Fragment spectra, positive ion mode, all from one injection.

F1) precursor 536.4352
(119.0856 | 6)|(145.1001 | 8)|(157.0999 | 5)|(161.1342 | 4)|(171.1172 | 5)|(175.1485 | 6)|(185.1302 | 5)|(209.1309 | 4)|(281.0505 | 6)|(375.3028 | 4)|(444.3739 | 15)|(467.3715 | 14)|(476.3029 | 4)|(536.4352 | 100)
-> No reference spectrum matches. Formula: undetermined. Low-mass fragments fit 171.1172 C13H15+, 145.1001 C11H13+, 119.0856 C9H11+. Elutes at 570 s.

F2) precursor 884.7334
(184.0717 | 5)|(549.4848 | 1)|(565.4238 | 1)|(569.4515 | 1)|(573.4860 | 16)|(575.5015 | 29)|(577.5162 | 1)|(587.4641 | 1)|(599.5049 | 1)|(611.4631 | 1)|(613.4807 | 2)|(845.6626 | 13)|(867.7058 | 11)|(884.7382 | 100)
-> Best ion formula, uncertain: C55H98NO7+. Elutes at 574 s.
Peaks: 184.0717: C9H12O4+•; 549.4848: C35H65O4+; 573.4860: C37H65O4+; 575.5015: C37H67O4+; 613.4807: C39H65O5+; 867.7058: C55H95O7+ (loss of NH3); 884.7382: C55H98NO7+ precursor

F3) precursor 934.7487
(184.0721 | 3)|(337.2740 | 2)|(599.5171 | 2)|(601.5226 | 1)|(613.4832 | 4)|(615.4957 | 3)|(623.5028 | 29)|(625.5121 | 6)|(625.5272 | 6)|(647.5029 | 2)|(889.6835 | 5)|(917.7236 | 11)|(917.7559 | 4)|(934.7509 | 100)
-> Best ion formula, uncertain: C59H100NO7+. Class: Glycerolipids. Elutes at 574 s.
Peaks: 184.0721: C9H12O4+•; 337.2740: C21H37O3+; 599.5171: C43H67O+; 613.4832: C39H65O5+; 615.4957: C39H67O5+; 623.5028: C41H67O4+; 647.5029: C43H67O4+; 889.6835: C57H93O7+ (loss of C2H7N); 917.7236: C59H97O7+ (loss of NH3); 934.7509: C59H100NO7+ precursor

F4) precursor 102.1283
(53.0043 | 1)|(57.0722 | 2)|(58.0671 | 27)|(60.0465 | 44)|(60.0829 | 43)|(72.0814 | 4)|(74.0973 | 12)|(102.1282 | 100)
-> Best ion formula, uncertain: C6H16N+. Much of the strong signal is not assigned to this ion. Elutes at 575 s.

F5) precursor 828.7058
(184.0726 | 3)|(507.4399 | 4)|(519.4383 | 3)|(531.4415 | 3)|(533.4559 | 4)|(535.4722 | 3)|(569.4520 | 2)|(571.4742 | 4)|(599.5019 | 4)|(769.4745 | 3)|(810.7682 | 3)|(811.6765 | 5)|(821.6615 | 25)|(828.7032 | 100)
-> Best ion formula, uncertain: C52H94NO6+. Elutes at 581 s.
Peaks: 184.0726: C9H12O4+•; 507.4399: C32H59O4+; 519.4383: C33H59O4+; 531.4415: C34H59O4+; 533.4559: C34H61O4+; 535.4722: C34H63O4+; 569.4520: C37H61O4+; 571.4742: C37H63O4+; 599.5019: C39H67O4+; 811.6765: C52H91O6+ (loss of NH3); 828.7032: C52H94NO6+ precursor

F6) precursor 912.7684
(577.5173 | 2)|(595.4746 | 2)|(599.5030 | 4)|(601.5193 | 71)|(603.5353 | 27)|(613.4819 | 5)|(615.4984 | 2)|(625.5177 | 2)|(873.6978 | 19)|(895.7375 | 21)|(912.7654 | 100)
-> Best ion formula, uncertain: C57H102NO7+. Elutes at 589 s.
Peaks: 599.5030: C39H67O4+; 601.5193: C39H69O4+; 603.5353: C39H71O4+; 613.4819: C39H65O5+; 895.7375: C57H99O7+ (loss of NH3); 912.7654: C57H102NO7+ precursor

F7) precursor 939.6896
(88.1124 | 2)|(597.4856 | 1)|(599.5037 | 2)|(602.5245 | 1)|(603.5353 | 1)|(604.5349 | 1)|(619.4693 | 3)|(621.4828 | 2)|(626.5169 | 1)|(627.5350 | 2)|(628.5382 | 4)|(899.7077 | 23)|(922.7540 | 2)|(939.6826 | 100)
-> Best ion formula, uncertain: C59H96KO6+. Elutes at 592 s.
Peaks: 599.5037: C39H67O4+; 627.5350: C41H71O4+; 628.5382: C41H72O4+•; 899.7077: C59H95O6+ (loss of HK); 939.6826: C59H96KO6+ precursor

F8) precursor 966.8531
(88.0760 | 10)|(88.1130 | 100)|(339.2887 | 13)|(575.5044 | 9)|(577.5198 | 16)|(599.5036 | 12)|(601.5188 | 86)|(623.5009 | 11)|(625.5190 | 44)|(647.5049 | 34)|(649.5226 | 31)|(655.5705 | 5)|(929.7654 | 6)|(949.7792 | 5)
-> Best ion formula, uncertain: C62H112NO6+. Elutes at 607 s.
Peaks: 339.2887: C21H39O3+; 577.5198: C37H69O4+; 599.5036: C39H67O4+; 601.5188: C39H69O4+; 623.5009: C41H67O4+; 625.5190: C41H69O4+; 649.5226: C39H71NO6+•

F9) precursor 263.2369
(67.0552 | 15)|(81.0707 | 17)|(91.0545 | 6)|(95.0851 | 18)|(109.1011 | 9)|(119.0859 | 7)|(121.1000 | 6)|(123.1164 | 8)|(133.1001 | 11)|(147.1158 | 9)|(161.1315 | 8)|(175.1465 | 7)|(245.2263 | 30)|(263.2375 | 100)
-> Ion formula C18H31O+; adduct and structure open. Elutes at 626 s.
Peaks: 81.0707: C6H9+; 91.0545: C7H7+; 95.0851: C7H11+; 109.1011: C8H13+; 119.0859: C9H11+; 121.1000: C9H13+; 123.1164: C9H15+; 133.1001: C10H13+; 147.1158: C11H15+; 161.1315: C12H17+; 175.1465: C13H19+ (loss of C5H12O); 245.2263: C18H29+ (loss of H2O); 263.2375: C18H31O+ precursor

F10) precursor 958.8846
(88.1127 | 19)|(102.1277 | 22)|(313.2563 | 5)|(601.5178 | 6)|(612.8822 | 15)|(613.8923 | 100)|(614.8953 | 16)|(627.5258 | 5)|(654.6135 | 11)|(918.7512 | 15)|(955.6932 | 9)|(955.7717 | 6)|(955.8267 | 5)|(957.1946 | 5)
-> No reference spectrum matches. Formula: undetermined. Low-mass fragments fit 102.1277 C6H16N+, 88.1127 C5H14N+. Elutes at 628 s.

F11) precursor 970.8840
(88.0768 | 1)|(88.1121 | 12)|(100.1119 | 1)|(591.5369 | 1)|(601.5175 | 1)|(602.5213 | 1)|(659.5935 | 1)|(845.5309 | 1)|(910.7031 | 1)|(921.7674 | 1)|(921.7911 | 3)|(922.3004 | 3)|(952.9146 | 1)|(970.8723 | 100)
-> Best ion formula, uncertain: C62H116NO6+. This scan alone may not settle the call. Elutes at 630 s.
Peaks: 591.5369: C38H71O4+; 601.5175: C39H69O4+; 659.5935: C43H79O4+; 970.8723: C62H116NO6+ precursor

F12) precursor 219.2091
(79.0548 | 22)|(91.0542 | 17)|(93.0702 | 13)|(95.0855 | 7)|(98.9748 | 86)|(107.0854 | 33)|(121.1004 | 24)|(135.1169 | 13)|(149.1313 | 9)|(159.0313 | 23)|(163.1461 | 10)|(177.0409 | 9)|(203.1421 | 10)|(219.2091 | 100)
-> Best ion formula, uncertain: C16H27+. Elutes at 631 s.

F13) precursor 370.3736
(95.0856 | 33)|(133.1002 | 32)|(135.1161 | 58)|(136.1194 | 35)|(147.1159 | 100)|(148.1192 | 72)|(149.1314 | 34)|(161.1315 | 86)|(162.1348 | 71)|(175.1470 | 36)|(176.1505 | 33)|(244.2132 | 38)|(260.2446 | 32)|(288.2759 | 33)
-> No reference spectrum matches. Formula: undetermined. Low-mass fragments fit 161.1315 C12H17+, 149.1314 C11H17+, 147.1159 C11H15+, 135.1161 C10H15+, 133.1002 C10H13+, 95.0856 C7H11+. Elutes at 636 s.

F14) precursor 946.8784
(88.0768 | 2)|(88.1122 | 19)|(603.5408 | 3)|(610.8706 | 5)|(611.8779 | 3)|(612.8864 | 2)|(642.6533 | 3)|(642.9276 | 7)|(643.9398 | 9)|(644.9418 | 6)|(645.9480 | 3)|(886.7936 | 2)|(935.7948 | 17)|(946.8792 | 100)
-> Best ion formula, uncertain: C60H116NO6+. This scan alone may not settle the call. Elutes at 638 s.

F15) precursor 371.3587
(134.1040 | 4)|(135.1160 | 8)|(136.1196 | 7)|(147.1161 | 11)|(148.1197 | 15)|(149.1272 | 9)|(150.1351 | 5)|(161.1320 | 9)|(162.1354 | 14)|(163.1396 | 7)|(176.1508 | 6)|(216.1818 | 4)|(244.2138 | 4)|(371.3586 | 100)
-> Ion formula C27H45+; adduct and structure open. The selected precursor is its M+2 isotope peak. Elutes at 654 s.

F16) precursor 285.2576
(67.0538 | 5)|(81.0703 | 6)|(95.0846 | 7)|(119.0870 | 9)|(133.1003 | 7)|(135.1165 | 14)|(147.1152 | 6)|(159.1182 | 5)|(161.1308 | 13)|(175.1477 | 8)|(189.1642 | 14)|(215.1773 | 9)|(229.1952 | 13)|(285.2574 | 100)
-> Tentatively pregnanediol, CC(O)C1CCC2C3CCC4CC(O)CCC4(C)C3CCC12C (C21H36O2, [M+H-2H2O]+). Elutes at 656 s.
Peaks: 67.0538: C5H7+; 81.0703: C6H9+; 95.0846: C7H11+; 133.1003: C10H13+; 135.1165: C10H15+; 175.1477: C13H19+; 189.1642: C14H21+ (loss of C7H12); 229.1952: C17H25+ (loss of C4H8); 285.2574: C21H33+ precursor
Structure candidates for C21H36O2 [M+H-2H2O]+, most likely first: pregnanediol, CC(O)C1CCC2C3CCC4CC(O)CCC4(C)C3CCC12C, p=51%; something else, p=49%

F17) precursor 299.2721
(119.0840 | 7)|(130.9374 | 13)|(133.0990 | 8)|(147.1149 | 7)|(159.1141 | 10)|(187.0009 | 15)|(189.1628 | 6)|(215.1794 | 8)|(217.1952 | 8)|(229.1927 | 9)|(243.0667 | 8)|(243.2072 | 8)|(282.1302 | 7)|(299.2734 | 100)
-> Best ion formula, uncertain: C22H35+. This scan alone may not settle the call. Elutes at 657 s.

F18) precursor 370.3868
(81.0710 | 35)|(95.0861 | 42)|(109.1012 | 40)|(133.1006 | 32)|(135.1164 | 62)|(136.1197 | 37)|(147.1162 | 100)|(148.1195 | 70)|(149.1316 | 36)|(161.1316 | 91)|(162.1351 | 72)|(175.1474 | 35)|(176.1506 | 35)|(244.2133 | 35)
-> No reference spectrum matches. Formula: undetermined. Low-mass fragments fit 161.1316 C12H17+, 149.1316 C11H17+, 147.1162 C11H15+, 135.1164 C10H15+, 133.1006 C10H13+, 109.1012 C8H13+, 95.0861 C7H11+. Elutes at 657 s.

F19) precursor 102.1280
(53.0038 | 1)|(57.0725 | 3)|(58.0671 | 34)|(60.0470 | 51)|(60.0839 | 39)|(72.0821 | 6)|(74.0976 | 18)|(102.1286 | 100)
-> Best ion formula, uncertain: C6H16N+. Much of the strong signal is not assigned to this ion. Elutes at 676 s.

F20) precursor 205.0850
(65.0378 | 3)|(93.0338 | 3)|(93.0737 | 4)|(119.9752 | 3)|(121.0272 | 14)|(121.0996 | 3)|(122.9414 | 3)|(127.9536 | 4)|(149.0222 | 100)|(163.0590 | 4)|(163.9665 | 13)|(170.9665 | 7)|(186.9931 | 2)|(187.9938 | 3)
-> Likely Monobutyl phthalate, CCCCOC(=O)c1ccccc1C(=O)O or a close isomer (C12H14O4, [M+H-H2O]+). Class: Benzene and substituted derivatives. Elutes at 677 s.
Peaks: 121.0272: C7H5O2+ (loss of C5H8O); 149.0222: C8H5O3+ (loss of C4H8)
Structure candidates for C12H14O4 [M+H-H2O]+, most likely first: Monobutyl phthalate, CCCCOC(=O)c1ccccc1C(=O)O, p=39%; something else, p=61%

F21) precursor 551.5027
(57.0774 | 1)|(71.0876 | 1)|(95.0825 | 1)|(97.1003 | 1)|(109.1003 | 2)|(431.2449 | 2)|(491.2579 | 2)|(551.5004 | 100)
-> Ion formula C35H67O4+; adduct and structure open. Elutes at 686 s.

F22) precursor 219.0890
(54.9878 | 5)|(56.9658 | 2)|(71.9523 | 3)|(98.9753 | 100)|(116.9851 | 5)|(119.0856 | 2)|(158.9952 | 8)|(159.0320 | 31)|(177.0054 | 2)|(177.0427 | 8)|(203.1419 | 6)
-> Likely metal adduct ion. Elutes at 698 s.

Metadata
Organism: Homo sapiens
Preparation in this study: Serum lipid extraction.
Material: serum
Clinical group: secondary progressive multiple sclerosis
Method: LC-QTOF positive mode
Study: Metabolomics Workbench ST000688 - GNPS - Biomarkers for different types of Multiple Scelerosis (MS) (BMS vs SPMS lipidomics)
